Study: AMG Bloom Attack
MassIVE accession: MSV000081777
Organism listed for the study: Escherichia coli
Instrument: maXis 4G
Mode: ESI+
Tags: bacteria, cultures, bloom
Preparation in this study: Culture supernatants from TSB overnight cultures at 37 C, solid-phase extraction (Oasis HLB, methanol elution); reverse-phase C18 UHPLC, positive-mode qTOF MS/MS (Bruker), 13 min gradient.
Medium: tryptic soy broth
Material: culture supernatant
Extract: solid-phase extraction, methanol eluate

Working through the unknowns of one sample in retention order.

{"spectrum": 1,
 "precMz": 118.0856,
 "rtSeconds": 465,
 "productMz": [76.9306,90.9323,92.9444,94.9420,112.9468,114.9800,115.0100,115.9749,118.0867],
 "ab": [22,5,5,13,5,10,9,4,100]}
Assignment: Ion formula C5H12NO2+; adduct and structure open. A better scan would help confirm this.

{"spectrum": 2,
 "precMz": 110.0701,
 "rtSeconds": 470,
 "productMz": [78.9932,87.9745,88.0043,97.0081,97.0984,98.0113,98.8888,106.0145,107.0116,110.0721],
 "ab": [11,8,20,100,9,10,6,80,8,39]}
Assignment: Ion formula C5H8N3+; adduct and structure open. A better scan would help confirm this. Some main peaks are unassigned, so the spectrum may be mixed.

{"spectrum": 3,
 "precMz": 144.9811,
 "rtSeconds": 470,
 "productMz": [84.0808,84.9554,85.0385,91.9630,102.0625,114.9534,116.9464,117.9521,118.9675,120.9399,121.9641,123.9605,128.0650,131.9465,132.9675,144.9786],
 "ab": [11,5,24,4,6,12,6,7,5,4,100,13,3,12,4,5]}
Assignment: No formula scored well. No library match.

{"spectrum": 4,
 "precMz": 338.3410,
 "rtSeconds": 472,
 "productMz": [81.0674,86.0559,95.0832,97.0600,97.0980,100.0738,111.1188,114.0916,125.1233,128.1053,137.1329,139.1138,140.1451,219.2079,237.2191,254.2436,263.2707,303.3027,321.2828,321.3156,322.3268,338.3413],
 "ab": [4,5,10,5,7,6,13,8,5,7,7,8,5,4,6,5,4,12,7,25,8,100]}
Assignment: Probably FA 22:1 amide, C22H43NO, as [M+H]+.

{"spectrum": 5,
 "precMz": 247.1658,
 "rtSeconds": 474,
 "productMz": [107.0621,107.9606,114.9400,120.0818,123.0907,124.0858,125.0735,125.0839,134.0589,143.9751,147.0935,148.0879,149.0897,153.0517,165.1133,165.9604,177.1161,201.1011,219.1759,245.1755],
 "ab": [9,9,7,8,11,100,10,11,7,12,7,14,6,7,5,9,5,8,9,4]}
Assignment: Best ion formula, uncertain: C12H19N6+.
Annotated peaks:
  120.0818 C8H10N+
  123.0907 C7H11N2+
  124.0858 C6H10N3+
  148.0879 C8H10N3+ (loss of C4H9N3)
  165.1133 C8H13N4+ (loss of C4H6N2)

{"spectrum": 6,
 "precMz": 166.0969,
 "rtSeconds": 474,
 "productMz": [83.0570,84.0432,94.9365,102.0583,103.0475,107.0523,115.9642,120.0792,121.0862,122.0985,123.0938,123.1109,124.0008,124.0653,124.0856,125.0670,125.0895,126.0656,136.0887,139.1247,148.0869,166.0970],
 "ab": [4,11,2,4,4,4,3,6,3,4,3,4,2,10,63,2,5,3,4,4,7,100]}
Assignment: Likely formula C8H11N3O ([M+H]+, ion C8H12N3O+). A better scan would help confirm this.
Ranked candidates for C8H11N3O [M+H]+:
  N-(2,5-dimethylpyrimidin-4-yl)acetamide, CC(=O)Nc1nc(C)ncc1C (in silico): 0.08
  CC(=O)Nc1cnc(C)nc1C (in silico): 0.04
  CC(=O)Nc1nc(C)cnc1C (in silico): 0.03
  none of these: 0.85
Annotated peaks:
  84.0432 C4H6NO+ (loss of C4H6N2)
  124.0856 C6H10N3+ (loss of C2H2O)
  126.0656 C5H8N3O+ (loss of C3H4)
  148.0869 C8H10N3+ (loss of H2O)
  166.0970 C8H12N3O+ (precursor)

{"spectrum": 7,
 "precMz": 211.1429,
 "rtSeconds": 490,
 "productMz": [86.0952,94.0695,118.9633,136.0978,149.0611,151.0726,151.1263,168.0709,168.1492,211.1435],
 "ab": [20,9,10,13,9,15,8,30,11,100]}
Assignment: Ion formula C11H19N2O2+; adduct and structure open. A better scan would help confirm this.

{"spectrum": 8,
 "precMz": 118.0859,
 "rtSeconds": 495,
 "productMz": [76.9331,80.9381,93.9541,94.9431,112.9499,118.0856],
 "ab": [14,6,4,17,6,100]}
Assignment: Best ion formula, uncertain: C5H12NO2+.

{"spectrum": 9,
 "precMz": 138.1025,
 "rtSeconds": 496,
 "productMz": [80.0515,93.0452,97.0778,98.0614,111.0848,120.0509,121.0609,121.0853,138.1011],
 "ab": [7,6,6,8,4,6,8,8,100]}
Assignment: Best ion formula, uncertain: C7H12N3+.

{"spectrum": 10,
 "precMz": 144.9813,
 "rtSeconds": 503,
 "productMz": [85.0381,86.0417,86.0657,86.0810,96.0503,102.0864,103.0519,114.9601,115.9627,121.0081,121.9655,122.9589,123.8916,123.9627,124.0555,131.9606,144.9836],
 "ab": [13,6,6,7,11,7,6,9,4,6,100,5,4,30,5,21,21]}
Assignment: Best ion formula, uncertain: C2H7ClO3P+. A better scan would help confirm this. Some main peaks are unassigned, so the spectrum may be mixed.

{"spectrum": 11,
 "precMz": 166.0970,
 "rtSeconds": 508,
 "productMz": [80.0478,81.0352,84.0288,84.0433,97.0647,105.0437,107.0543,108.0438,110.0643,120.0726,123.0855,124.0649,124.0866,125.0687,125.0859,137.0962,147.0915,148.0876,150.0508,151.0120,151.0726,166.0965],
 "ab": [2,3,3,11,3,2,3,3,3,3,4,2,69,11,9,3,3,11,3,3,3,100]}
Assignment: Likely formula C8H11N3O ([M+H]+, ion C8H12N3O+). Likely class: Organonitrogen compounds. A better scan would help confirm this.
Annotated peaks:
  84.0433 C4H6NO+ (loss of C4H6N2)
  97.0647 C6H9O+ (loss of C2H3N3)
  124.0866 C6H10N3+ (loss of C2H2O)
  148.0876 C8H10N3+ (loss of H2O)
  166.0965 C8H12N3O+ (precursor)

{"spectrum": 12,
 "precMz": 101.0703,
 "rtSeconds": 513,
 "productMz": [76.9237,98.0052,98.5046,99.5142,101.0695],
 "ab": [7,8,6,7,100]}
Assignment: Best ion formula, uncertain: C4H9N2O+. A better scan would help confirm this.

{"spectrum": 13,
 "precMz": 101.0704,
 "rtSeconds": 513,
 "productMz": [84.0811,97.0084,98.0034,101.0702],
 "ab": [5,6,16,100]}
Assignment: Best ion formula, uncertain: C4H9N2O+.

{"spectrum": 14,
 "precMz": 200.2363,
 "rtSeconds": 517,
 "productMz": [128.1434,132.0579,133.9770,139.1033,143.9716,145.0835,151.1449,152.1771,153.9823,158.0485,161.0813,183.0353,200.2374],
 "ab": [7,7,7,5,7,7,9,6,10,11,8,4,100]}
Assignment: Best ion formula, uncertain: C13H30N+. A better scan would help confirm this.

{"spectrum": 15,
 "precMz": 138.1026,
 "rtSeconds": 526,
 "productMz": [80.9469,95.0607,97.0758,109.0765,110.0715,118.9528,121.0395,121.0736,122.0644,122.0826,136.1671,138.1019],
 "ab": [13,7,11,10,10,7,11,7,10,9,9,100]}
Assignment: Best ion formula, uncertain: C7H12N3+.
